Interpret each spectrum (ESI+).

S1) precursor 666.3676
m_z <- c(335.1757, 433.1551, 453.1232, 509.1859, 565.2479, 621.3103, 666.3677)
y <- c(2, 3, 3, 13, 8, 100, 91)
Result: Candidate ion formulas, none certain: C31H56NO14+ (95% of fragment height). Neutral losses: C2H7N to 621.3103. Elutes at 282 s.

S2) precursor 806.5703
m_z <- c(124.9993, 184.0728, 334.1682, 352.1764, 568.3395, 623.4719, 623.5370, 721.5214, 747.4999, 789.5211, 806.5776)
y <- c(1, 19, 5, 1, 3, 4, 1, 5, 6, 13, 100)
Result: C46H81NO8P+; most likely C46H80NO8P as [M+H]+. No structure assigned. Class: Glycerophospholipids. Elutes at 300 s.
Peak formulas, by exact mass: 124.9993 = C2H6O4P+ | 184.0728 = C5H15NO4P+ | 334.1682 = C19H27O3P+• | 568.3395 = C30H51NO7P+ | 747.4999 = C43H72O8P+ (C3H9N lost) | 806.5776 = precursor

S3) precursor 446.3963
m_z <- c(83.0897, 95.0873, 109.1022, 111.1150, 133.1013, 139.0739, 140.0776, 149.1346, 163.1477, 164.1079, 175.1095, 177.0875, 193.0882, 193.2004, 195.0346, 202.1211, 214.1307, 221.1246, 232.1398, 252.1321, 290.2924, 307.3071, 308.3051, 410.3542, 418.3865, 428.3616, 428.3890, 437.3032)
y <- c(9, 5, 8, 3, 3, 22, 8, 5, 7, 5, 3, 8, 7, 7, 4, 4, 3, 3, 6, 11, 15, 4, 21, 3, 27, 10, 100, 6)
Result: Best ion formula, uncertain: C29H52NO2+. A better scan would help confirm this. Elutes at 303 s.

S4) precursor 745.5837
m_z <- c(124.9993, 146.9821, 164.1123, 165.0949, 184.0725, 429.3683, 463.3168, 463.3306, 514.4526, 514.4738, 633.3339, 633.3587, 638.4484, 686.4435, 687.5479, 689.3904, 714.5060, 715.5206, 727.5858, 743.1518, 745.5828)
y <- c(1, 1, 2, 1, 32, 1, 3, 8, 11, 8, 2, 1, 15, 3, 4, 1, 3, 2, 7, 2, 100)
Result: Likely the lipid SM 36:2;O3 (C41H81N2O7P, [M+H]+). Elutes at 305 s.
Peak formulas, by exact mass: 184.0725 = C9H12O4+• | 463.3168 = C24H48O6P+ | 463.3306 = C23H48N2O5P+ | 687.5479 = C38H76N2O6P+ (C3H6O lost) | 745.5828 = precursor

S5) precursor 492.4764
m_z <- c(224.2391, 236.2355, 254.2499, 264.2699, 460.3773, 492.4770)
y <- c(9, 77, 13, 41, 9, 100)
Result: The ion is C32H62NO2+. Elutes at 310 s.

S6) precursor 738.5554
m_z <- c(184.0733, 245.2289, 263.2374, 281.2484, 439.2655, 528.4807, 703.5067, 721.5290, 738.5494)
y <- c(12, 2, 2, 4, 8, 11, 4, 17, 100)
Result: Candidate ion formulas, none certain: C48H72N3O3+ (93% of fragment height). If C48H72N3O3+: main product ions: 721.5290 C48H69N2O3+, 528.4807 C35H62NO2+, 439.2655 C31H35O2+, 281.2484 C18H33O2+, 263.2374 C18H31O+, 184.0733 C7H10N3O3+. Neutral losses: NH3 to 721.5290. Elutes at 322 s.

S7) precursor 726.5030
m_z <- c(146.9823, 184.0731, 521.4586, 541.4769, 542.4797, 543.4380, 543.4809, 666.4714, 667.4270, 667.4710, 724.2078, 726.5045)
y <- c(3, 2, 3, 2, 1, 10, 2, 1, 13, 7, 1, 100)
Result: The ion is C38H74NNaO8P+. Class: Glycerophospholipids. Elutes at 324 s.
Peak formulas, by exact mass: 146.9823 = C2H5NaO4P+ | 542.4797 = C32H64NO5+ | 543.4380 = C33H60NaO4+ | 543.4809 = C36H63O3+ | 726.5045 = precursor

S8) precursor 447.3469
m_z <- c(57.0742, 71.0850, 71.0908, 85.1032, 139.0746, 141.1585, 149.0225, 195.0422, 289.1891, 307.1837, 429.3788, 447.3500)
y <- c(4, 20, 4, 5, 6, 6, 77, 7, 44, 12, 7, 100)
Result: C28H47O4+; most likely C28H46O4 as [M+H]+. No structure assigned. Elutes at 326 s.

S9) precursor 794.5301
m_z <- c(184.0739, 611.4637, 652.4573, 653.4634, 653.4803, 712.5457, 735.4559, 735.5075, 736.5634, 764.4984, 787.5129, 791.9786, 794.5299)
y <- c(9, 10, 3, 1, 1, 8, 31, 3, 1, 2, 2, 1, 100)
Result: C42H78NNaO9P+; most likely C42H78NO9P as [M+Na]+. No structure assigned. Class: Glycerophospholipids. Elutes at 326 s.
Peak formulas, by exact mass: 735.4559 = C39H69NaO9P+ (C3H9N lost) | 794.5299 = precursor

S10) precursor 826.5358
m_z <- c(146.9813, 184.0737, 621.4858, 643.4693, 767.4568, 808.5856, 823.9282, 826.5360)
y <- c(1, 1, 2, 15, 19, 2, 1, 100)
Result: The ion is C46H78NNaO8P+. Elutes at 338 s.

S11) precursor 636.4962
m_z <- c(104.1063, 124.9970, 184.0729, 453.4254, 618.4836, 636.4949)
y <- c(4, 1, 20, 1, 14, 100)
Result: Likely the lipid LPC 26:0 (C34H70NO7P, [M+H]+). Elutes at 356 s.
Peak formulas, by exact mass: 104.1063 = C5H14NO+ | 184.0729 = C5H15NO4P+ | 618.4836 = C34H69NO6P+ (H2O lost) | 636.4949 = precursor

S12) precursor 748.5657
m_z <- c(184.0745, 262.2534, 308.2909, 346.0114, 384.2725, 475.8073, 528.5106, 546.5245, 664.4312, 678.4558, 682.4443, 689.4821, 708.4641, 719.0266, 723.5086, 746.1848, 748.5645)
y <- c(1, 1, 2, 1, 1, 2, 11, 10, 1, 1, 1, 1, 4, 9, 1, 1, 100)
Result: Best ion formula, uncertain: C44H79NO6P+. A better scan would help confirm this. Elutes at 359 s.

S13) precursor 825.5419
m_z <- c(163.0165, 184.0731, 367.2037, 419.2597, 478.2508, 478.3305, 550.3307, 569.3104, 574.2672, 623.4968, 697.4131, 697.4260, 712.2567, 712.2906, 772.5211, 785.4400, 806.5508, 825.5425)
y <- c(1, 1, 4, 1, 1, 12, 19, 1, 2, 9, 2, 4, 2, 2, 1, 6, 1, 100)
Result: Best ion formula, uncertain: C44H78N2O10P+. A better scan would help confirm this. Elutes at 365 s.
Peak formulas, by exact mass: 184.0731 = C5H15NO4P+ | 478.3305 = C24H49NO6P+ | 550.3307 = C30H49NO6P+ | 697.4131 = C37H62O10P+ | 697.4260 = C41H62O7P+ | 825.5425 = precursor

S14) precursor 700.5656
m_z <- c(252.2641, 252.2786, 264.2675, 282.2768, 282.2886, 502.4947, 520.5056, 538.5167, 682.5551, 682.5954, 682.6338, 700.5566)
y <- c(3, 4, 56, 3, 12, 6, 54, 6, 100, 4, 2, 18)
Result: Best ion formula, uncertain: C40H78NO8+. A better scan would help confirm this. Elutes at 371 s.

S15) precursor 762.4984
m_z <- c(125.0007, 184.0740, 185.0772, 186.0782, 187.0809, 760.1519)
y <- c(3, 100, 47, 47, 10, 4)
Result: Best ion formula, uncertain: C41H74NNaO8P+. Class: Glycerophospholipids. Elutes at 375 s.

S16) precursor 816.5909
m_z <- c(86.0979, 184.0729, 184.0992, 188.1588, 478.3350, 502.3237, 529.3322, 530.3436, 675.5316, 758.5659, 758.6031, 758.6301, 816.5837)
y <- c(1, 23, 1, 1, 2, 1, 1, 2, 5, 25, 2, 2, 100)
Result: Likely the lipid PC O-38:5 (C46H84NO7P, [M+Na]+). Another ion of the same compound would help confirm this. Elutes at 382 s.
Peak formulas, by exact mass: 529.3322 = C28H50O7P+ | 758.5659 = C46H79O6P+• | 816.5837 = precursor

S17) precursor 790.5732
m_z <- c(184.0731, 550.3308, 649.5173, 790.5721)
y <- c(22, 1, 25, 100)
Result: Likely the lipid PC O-38:7 (C46H80NO7P, [M+H]+). Elutes at 385 s.
Peak formulas, by exact mass: 184.0731 = C5H15NO4P+ | 790.5721 = precursor

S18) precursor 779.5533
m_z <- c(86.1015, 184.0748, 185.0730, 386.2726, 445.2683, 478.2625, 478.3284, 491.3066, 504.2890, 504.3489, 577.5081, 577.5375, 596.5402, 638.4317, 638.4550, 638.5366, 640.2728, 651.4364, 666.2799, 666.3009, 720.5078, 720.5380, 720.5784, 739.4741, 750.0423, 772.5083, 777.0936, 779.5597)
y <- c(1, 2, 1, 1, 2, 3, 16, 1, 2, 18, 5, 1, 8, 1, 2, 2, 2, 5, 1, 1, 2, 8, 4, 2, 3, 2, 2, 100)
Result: Best ion formula, uncertain: C40H80N2O10P+. Elutes at 397 s.
Peak formulas, by exact mass: 184.0748 = C5H15NO4P+ | 445.2683 = C18H42N2O8P+ | 478.3284 = C24H49NO6P+ | 504.3489 = C26H51NO6P+ | 638.5366 = C38H72NO6+ | 779.5597 = precursor

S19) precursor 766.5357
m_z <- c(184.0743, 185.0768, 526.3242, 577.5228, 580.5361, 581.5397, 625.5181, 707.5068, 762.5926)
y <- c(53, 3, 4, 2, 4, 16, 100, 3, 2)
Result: The ion is C43H77NO8P+. Elutes at 399 s.

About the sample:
Source given for the study: Homo sapiens/Rattus norvegicus
Sample metadata: method: QTOF positive mode
Study: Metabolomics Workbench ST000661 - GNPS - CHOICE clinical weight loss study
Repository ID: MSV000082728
